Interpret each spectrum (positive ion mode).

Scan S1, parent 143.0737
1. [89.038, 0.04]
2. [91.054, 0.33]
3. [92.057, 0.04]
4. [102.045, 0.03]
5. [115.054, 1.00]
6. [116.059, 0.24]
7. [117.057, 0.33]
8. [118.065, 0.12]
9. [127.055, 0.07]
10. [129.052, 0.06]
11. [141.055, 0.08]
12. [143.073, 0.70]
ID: Small ions: 115.054 C9H7+. Eluted at 122 s.

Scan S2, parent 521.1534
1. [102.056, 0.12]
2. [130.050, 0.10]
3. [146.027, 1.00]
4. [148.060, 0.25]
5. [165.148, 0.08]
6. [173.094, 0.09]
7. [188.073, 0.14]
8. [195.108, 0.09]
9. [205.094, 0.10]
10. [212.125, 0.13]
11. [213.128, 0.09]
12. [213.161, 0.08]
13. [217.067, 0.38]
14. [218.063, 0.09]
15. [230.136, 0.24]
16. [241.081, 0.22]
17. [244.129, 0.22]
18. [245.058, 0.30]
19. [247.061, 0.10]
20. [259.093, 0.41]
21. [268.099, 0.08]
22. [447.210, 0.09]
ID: Small ions: 130.050 C5H8NO3+, 102.056 C4H8NO2+. Eluted at 123 s.

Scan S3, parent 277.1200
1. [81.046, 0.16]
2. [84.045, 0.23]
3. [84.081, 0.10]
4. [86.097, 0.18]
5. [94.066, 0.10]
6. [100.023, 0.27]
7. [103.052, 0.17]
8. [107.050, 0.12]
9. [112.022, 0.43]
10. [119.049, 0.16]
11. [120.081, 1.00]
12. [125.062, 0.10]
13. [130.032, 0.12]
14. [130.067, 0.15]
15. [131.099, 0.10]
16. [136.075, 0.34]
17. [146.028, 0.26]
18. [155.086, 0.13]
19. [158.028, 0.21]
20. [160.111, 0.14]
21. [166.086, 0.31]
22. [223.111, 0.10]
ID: Likely formula C14H16N2O4 ([M+H]+, ion C14H17N2O4+). This scan alone may not settle the call. Eluted at 129 s.
Fragment ions: 84.045 C4H6NO+ loss of C10H11NO3; 84.081 C5H10N+ loss of C9H7NO4; 86.097 C5H12N+ loss of C9H5NO4; 94.066 C6H8N+ loss of C8H9NO4; 107.050 C7H7O+ loss of C7H10N2O3; 119.049 C8H7O+ loss of C6H10N2O3; 120.081 C8H10N+ loss of C6H7NO4; 136.075 C8H10NO+ loss of C6H7NO3; 155.086 C12H11+ loss of C2H6N2O4; 166.086 C9H12NO2+ loss of C5H5NO2

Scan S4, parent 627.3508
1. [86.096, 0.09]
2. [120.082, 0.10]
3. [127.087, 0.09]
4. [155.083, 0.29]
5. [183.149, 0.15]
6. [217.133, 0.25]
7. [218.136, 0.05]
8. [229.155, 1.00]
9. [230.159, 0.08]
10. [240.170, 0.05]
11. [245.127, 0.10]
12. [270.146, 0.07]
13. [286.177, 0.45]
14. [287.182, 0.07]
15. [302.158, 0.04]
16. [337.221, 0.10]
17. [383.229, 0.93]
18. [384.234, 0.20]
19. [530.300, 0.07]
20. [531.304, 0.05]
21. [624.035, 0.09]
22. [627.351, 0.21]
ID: [M+H]+ of C32H46N6O7; probably Isoleucine, L-prolyl-phenylalanyl-prolylglycyl-prolyl-, CCC(C)C(NC(=O)C1CCCN1C(=O)CNC(=O)C1CCCN1C(=O)C(Cc1ccccc1)NC(=O)C1CCCN1)C(=O)O or a near isomer. Class: Polypeptides. Eluted at 166 s.
Fragment ions: 86.096 C5H12N+; 120.082 C8H10N+; 127.087 C6H11N2O+; 183.149 C10H19N2O+; 217.133 C13H17N2O+; 229.155 C11H21N2O3+; 240.170 C12H22N3O2+; 286.177 C13H24N3O4+; 383.229 C18H31N4O5+; 531.304 C29H43N2O7+ loss of C3H4N4; 627.351 C32H47N6O7+ (precursor)
Structure candidates for C32H46N6O7 [M+H]+, most likely first: Isoleucine, L-prolyl-phenylalanyl-prolylglycyl-prolyl-, CCC(C)C(NC(=O)C1CCCN1C(=O)CNC(=O)C1CCCN1C(=O)C(Cc1ccccc1)NC(=O)C1CCCN1)C(=O)O, p=70%; CC(C)CC(NC(=O)C1CCCN1C(=O)CNC(=O)C1CCCN1C(=O)C(Cc1ccccc1)NC(=O)C1CCCN1)C(=O)O (in silico), p=3%; not listed, p=27%

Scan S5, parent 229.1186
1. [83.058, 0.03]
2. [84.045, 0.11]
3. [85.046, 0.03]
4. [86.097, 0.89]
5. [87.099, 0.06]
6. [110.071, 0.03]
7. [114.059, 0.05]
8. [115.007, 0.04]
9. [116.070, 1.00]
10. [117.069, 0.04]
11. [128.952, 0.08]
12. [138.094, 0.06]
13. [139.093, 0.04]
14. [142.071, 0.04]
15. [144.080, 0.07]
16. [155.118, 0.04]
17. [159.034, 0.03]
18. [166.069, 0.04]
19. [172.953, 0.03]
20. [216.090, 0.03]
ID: Likely formula C10H16N2O4 ([M+H]+, ion C10H17N2O4+). Class: Carboxylic acids and derivatives. Eluted at 123 s.
Fragment ions: 84.045 C4H6NO+ loss of C6H11NO3; 86.097 C5H12N+ loss of C5H5NO4; 116.070 C5H10NO2+ loss of C5H7NO2; 117.069 C9H9+ loss of CH8N2O4

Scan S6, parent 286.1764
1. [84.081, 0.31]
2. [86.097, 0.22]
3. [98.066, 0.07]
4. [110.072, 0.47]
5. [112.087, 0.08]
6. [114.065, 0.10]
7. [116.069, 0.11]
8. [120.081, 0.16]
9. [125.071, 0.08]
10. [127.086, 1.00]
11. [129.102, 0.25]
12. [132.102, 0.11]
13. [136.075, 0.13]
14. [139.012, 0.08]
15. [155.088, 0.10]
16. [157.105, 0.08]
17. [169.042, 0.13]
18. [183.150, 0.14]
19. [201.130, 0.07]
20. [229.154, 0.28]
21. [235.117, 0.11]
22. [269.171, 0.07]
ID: Likely formula C13H23N3O4 ([M+H]+, ion C13H24N3O4+). Eluted at 132 s.
Fragment ions: 84.081 C5H10N+; 86.097 C5H12N+; 112.087 C5H10N3+ loss of C8H14O4; 120.081 C8H10N+ loss of C5H14N2O4; 125.071 C6H9N2O+ loss of C7H15NO3; 127.086 C6H11N2O+ loss of C7H13NO3; 129.102 C6H13N2O+ loss of C7H11NO3; 132.102 C6H14NO2+ loss of C7H10N2O2; 136.075 C8H10NO+ loss of C5H14N2O3; 183.150 C10H19N2O+ loss of C3H5NO3; 229.154 C11H21N2O3+ loss of C2H3NO
Structure candidates for C13H23N3O4 [M+H]+, most likely first: Gly-Pro-Ile, CCC(C)C(NC(=O)C1CCCN1C(=O)CN)C(=O)O, p=8%; CC=C(N)C(=O)NC(C)C(=O)NC(C(=O)O)C(C)CC (in silico), p=3%; not listed, p=89%

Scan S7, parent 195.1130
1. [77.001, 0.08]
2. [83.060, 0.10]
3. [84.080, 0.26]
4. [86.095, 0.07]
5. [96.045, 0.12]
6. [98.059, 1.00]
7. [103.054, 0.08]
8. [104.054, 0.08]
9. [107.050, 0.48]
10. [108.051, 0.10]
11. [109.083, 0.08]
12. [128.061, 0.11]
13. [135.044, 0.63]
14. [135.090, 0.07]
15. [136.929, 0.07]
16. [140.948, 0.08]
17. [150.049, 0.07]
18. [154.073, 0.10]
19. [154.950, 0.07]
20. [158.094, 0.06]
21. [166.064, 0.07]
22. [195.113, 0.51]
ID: Best ion formula, uncertain: C10H15N2O2+. Eluted at 129 s.
Fragment ions: 83.060 C4H7N2+ loss of C6H8O2; 84.080 C5H10N+ loss of C5H5NO2; 96.045 C5H6NO+ loss of C5H9NO; 98.059 C5H8NO+ loss of C5H7NO; 103.054 C8H7+ loss of C2H8N2O2; 107.050 C7H7O+ loss of C3H8N2O; 135.044 C8H7O2+ loss of C2H8N2; 195.113 C10H15N2O2+ (precursor)

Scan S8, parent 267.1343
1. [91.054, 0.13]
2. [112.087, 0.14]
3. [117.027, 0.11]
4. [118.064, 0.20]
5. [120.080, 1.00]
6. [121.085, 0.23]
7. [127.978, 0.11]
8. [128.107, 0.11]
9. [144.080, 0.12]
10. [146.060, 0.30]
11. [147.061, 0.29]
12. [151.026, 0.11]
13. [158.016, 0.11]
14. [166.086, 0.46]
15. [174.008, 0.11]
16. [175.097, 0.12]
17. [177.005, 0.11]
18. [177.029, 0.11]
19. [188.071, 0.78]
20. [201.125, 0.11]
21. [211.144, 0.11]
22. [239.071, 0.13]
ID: Best ion formula, uncertain: C13H19N2O4+. Eluted at 122 s.
Fragment ions: 91.054 C7H7+ loss of C6H12N2O4; 118.064 C8H8N+ loss of C5H11NO4; 120.080 C8H10N+ loss of C5H9NO4; 128.107 C7H14NO+ loss of C6H5NO3; 146.060 C9H8NO+ loss of C4H11NO3; 151.026 C7H5NO3+•; 166.086 C9H12NO2+ loss of C4H7NO2; 175.097 C8H15O4+ loss of C5H4N2; 188.071 C11H10NO2+ loss of C2H9NO2; 211.144 C11H19N2O2+ loss of C2O2

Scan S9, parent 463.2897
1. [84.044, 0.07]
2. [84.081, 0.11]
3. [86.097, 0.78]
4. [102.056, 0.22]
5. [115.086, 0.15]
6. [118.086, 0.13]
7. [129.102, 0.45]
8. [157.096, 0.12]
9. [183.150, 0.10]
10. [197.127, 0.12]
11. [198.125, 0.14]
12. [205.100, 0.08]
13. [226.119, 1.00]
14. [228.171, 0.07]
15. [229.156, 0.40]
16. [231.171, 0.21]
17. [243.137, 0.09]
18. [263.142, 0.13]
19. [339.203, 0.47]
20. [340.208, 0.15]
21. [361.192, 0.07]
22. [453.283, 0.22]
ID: Small ions: 118.086 C5H12NO2+, 115.086 C5H11N2O+, 102.056 C4H8NO2+, 86.097 C5H12N+, 84.081 C5H10N+, 84.044 C4H6NO+. Commonly read as 86.097 (leucine or isoleucine immonium), though other structures fit. Eluted at 157 s.

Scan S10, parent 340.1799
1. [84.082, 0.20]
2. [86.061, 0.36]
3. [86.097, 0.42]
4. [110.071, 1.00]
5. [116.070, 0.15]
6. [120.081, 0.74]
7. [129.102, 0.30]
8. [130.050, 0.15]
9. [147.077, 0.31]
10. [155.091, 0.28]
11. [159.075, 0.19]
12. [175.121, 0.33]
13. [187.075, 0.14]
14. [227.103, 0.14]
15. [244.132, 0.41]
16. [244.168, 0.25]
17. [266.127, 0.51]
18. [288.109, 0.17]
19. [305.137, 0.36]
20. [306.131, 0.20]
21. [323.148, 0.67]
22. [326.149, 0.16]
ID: Small ions: 130.050 C5H8NO3+, 129.102 C6H13N2O+, 120.081 C8H10N+, 116.070 C5H10NO2+, 86.097 C5H12N+, 86.061 C4H8NO+, 84.082 C5H10N+. Commonly read as 120.081 (phenylalanine immonium), 86.097 (leucine or isoleucine immonium), 84.082 (lysine or pipecolate immonium), though other structures fit. Eluted at 133 s.

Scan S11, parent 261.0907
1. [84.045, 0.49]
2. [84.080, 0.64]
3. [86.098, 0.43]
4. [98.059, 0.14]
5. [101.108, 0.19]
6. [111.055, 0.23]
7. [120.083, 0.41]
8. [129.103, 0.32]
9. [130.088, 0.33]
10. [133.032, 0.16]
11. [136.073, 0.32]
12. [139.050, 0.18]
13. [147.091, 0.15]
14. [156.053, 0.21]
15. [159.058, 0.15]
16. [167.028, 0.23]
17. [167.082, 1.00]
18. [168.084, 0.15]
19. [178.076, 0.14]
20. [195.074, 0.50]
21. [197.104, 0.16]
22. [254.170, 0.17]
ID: [M+H]+ of C10H16N2O4S; a weak lead is PyroGlu-Met, CSCCC(NC(=O)C1CCC(=O)N1)C(=O)O or something close to it. This scan alone may not settle the call. Eluted at 130 s.
Fragment ions: 84.045 C4H6NO+ loss of C6H11NO3S; 84.080 C5H10N+ loss of C5H7NO4S; 98.059 C5H8NO+ loss of C5H9NO3S; 101.108 C5H13N2+ loss of C5H4O4S; 111.055 C5H7N2O+ loss of C5H10O3S; 120.083 C5H14NS+ loss of C5H3NO4; 129.103 C6H13N2O+ loss of C4H4O3S; 133.032 C5H9O2S+ loss of C5H8N2O2; 139.050 C6H7N2O2+ loss of C4H10O2S; 147.091 C9H11N2+ loss of CH6O4S; 156.053 C6H8N2O3+•; 159.058 C6H11N2OS+ loss of C4H6O3; 167.028 C7H7N2OS+ loss of C3H10O3; 167.082 C8H11N2O2+ loss of C2H6O2S; 197.104 C10H15NO3+•
Structure candidates for C10H16N2O4S [M+H]+, most likely first: PyroGlu-Met, CSCCC(NC(=O)C1CCC(=O)N1)C(=O)O, p=11%; not listed, p=89%

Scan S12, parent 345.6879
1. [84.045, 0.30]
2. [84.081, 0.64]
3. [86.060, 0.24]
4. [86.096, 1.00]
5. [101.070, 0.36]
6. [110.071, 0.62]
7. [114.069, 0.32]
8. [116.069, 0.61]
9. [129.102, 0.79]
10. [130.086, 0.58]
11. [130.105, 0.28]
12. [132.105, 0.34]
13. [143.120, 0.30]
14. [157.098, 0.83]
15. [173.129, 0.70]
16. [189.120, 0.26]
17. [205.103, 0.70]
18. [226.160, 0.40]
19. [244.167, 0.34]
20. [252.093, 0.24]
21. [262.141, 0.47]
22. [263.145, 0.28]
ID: Small ions: 86.096 C5H12N+, 86.060 C4H8NO+, 84.081 C5H10N+, 84.045 C4H6NO+. Commonly read as 86.096 (leucine or isoleucine immonium), 84.081 (lysine or pipecolate immonium), 84.045 (glutamate or glutamine fragment), though other structures fit. Eluted at 131 s.

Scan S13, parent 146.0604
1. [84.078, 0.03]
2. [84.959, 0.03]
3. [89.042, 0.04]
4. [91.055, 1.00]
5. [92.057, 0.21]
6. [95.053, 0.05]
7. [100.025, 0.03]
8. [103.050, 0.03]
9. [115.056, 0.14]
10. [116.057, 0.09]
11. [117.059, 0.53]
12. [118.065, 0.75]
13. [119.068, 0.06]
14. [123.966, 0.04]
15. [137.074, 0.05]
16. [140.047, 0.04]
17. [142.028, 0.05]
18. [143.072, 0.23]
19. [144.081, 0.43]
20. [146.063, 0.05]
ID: Ion formula C9H8NO+; adduct and structure open. Class: Indoles and derivatives. This scan alone may not settle the call. Eluted at 119 s.
Fragment ions: 91.055 C7H7+ loss of C2HNO; 118.065 C8H8N+ loss of CO

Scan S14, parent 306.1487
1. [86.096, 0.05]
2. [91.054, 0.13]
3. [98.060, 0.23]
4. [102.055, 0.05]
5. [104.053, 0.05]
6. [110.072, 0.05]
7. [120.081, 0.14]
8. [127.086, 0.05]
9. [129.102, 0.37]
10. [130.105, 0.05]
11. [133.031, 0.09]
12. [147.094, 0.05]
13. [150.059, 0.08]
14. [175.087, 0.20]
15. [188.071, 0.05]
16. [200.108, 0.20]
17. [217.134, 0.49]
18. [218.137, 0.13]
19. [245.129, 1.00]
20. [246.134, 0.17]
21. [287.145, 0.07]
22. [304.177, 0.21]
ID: Best ion formula, uncertain: C12H24N3O4S+. This scan alone may not settle the call. Eluted at 124 s.

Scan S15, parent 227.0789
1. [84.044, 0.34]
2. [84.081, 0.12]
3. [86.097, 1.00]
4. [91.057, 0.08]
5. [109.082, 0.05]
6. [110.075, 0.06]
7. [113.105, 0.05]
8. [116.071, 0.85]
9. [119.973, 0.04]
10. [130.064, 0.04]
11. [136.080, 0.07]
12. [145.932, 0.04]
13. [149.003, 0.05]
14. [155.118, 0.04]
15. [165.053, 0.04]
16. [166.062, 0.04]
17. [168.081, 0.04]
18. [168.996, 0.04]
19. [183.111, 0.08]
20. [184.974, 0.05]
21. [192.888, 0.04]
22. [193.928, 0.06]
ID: Ion formula C11H12N2NaO2+; adduct and structure open. Another ion of the same compound would help confirm this. Eluted at 122 s.
Fragment ions: 84.044 C4H6NO+ loss of C7H6NNaO; 84.081 C5H10N+ loss of C6H2NNaO2; 116.071 C5H10NO2+ loss of C6H2NNa; 130.064 C7H9NNa+ loss of C4H3NO2; 166.062 C10H9NNa+ loss of CH3NO2

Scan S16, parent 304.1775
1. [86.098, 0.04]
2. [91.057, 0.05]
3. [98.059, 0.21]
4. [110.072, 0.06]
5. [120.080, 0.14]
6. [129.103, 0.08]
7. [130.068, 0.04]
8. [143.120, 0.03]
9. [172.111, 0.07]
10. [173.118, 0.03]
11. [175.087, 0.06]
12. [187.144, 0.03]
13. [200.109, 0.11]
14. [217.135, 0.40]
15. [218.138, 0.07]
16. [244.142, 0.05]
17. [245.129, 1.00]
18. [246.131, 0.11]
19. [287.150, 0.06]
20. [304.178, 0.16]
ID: [M+H]+ of C15H21N5O2; probably N=C(N)NCCCC1NC(=O)C(Cc2ccccc2)NC1=O or a near isomer. Class: Carboxylic acids and derivatives. Eluted at 119 s.
Fragment ions: 98.059 C5H8NO+; 120.080 C8H10N+ loss of C7H12N4O2; 129.103 C6H13N2O+ loss of C9H9N3O; 172.111 C12H14N+ loss of C3H8N4O2; 175.087 C10H11N2O+ loss of C5H11N3O; 217.135 C13H17N2O+ loss of C2H5N3O; 245.129 C14H17N2O2+ loss of CH5N3; 287.150 C15H19N4O2+ loss of NH3; 304.178 C15H22N5O2+ (precursor)
Structure candidates for C15H21N5O2 [M+H]+, most likely first: N=C(N)NCCCC1NC(=O)C(Cc2ccccc2)NC1=O, p=74%; not listed, p=26%

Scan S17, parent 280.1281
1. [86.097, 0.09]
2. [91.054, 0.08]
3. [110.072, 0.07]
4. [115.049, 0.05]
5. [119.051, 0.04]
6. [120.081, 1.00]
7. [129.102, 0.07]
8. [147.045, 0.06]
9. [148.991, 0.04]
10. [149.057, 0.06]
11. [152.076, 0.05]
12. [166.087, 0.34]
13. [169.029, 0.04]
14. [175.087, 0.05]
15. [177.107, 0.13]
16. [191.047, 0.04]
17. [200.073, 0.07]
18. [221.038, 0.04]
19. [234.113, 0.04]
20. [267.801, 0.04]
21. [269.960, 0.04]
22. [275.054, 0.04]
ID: Best ion formula, uncertain: C13H18N3O4+. Class: Carboxylic acids and derivatives. Eluted at 124 s.
Fragment ions: 86.097 C5H12N+ loss of C8H6N2O4; 91.054 C7H7+ loss of C6H11N3O4; 110.072 C5H8N3+ loss of C8H10O4; 115.049 C4H7N2O2+ loss of C9H11NO2; 120.081 C8H10N+ loss of C5H8N2O4; 129.102 C6H13N2O+ loss of C7H5NO3; 147.045 C9H7O2+ loss of C4H11N3O2; 166.087 C9H12NO2+ loss of C4H6N2O2; 175.087 C10H11N2O+ loss of C3H7NO3
Structure candidates for C13H17N3O4 [M+H]+, most likely first: Gly-Gly-Phe, NCC(=O)NCC(=O)NC(Cc1ccccc1)C(=O)O, p=39%; not listed, p=61%

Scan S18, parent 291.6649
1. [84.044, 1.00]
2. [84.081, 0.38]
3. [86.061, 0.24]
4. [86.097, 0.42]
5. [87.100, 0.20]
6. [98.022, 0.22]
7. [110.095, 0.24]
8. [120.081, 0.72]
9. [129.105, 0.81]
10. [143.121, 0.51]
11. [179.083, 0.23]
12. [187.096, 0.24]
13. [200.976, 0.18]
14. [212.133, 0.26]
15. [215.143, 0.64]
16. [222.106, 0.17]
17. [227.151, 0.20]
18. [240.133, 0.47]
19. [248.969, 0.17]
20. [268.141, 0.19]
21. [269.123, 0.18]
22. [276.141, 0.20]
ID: Small ions: 86.097 C5H12N+, 86.061 C4H8NO+, 84.081 C5H10N+, 84.044 C4H6NO+. Commonly read as 86.097 (leucine or isoleucine immonium), 84.081 (lysine or pipecolate immonium), 84.044 (glutamate or glutamine fragment), though other structures fit. Eluted at 115 s.

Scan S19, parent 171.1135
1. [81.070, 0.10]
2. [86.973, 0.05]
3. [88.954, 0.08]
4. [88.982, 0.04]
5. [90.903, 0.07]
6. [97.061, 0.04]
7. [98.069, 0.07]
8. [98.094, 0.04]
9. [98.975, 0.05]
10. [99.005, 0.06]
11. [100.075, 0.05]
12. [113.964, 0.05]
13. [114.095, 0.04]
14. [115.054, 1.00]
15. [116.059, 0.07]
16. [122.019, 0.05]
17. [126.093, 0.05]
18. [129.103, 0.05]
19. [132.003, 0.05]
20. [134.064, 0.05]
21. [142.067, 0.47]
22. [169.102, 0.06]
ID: Best ion formula, uncertain: C8H15N2O2+. Some main peaks are unassigned, so the spectrum may be mixed. Eluted at 127 s.

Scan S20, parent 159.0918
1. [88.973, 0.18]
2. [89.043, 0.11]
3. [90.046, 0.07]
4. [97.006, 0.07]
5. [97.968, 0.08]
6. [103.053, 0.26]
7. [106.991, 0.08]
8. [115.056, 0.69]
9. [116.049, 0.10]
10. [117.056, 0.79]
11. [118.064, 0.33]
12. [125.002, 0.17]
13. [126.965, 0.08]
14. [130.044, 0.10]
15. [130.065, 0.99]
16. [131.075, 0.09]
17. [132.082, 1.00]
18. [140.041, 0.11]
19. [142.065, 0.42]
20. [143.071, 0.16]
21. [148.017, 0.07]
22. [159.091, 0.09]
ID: Ion formula C10H11N2+; adduct and structure open. This scan alone may not settle the call. Eluted at 119 s.

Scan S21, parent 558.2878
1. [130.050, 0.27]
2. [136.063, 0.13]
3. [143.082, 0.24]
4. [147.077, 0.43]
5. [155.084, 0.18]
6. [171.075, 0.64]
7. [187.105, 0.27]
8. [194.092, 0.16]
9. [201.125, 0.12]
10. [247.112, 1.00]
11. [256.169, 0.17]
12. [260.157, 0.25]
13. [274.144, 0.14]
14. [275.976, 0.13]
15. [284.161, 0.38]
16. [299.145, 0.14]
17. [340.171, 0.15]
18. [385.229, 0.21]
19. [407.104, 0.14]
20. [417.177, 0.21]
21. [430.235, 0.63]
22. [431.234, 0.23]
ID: Likely formula C23H39N7O9 ([M+H]+, ion C23H40N7O9+). Class: Carboxylic acids and derivatives. This scan alone may not settle the call. Eluted at 130 s.
Fragment ions: 130.050 C5H8NO3+; 136.063 C7H8N2O+•; 143.082 C6H11N2O2+; 147.077 C5H11N2O3+; 171.075 C5H9N5O2+•; 194.092 C9H12N3O2+; 247.112 C18H15O+; 256.169 C17H22NO+; 274.144 C16H20NO3+; 385.229 C14H33N4O8+ loss of C9H7N3O; 417.177 C20H25N4O6+ loss of C3H15N3O3

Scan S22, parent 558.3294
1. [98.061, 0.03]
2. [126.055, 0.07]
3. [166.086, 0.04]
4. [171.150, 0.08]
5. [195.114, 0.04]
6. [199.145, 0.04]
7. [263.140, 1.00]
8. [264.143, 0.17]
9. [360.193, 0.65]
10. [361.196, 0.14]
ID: [M+H]+ of C29H43N5O6; probably CC(C)C(N)C(=O)NC(C(=O)N1CCCC1C(=O)N1CCCC1C(=O)NC(Cc1ccccc1)C(=O)O)C(C)C or a near isomer. Class: Polypeptides. Eluted at 164 s.
Fragment ions: 126.055 C6H8NO2+; 171.150 C9H19N2O+; 263.140 C14H19N2O3+; 360.193 C19H26N3O4+ loss of C10H18N2O2
Structure candidates for C29H43N5O6 [M+H]+, most likely first: CC(C)C(N)C(=O)NC(C(=O)N1CCCC1C(=O)N1CCCC1C(=O)NC(Cc1ccccc1)C(=O)O)C(C)C, p=78%; not listed, p=22%

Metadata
Organism or sample type: Fusobacterium nucleatum
Instrument: maXis
Preparation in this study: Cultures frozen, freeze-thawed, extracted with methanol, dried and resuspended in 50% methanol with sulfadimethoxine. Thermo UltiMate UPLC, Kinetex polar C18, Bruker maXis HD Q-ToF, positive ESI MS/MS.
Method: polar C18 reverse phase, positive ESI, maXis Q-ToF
Time: 72 h anaerobic incubation
Medium: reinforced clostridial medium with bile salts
Extract: methanol
Strain: Fusobacterium nucleatum CTI_03
Material: bacterial culture
Study: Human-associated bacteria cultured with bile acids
